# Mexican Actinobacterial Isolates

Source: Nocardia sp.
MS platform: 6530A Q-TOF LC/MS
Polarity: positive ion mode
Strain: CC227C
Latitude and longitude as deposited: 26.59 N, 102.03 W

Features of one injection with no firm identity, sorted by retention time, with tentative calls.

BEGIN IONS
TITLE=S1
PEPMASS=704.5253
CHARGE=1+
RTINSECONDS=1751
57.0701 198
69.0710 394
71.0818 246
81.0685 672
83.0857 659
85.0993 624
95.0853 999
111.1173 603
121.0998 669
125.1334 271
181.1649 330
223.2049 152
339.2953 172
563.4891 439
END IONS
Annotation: Ion formula probably C38H75NO8P+. (p = 0.53).
Fragment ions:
57.0701: C4H9+
69.0710: C5H9+
81.0685: C6H9+
83.0857: C6H11+
85.0993: C6H13+
95.0853: C7H11+
111.1173: C8H15+
121.0998: C9H13+
125.1334: C9H17+
223.2049: C15H27O+

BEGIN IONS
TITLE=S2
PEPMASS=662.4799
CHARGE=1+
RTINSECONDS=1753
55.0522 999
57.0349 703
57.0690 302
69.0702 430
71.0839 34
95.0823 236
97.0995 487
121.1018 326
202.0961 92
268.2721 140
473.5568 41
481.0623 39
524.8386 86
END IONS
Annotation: Low-mass fragments fit 121.1018 C9H13+, 97.0995 C7H13+, 69.0702 C5H9+, 57.0690 C4H9+, 57.0349 C3H5O+. Formula: undetermined. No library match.

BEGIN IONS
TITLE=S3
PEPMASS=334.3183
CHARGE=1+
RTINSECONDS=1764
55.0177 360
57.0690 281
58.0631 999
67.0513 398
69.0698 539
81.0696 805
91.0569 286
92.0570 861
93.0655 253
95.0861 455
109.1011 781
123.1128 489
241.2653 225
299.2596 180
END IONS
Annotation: Low-mass fragments fit 95.0861 C7H11+, 69.0698 C5H9+, 57.0690 C4H9+, 55.0177 C3H3O+. Formula: undetermined. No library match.
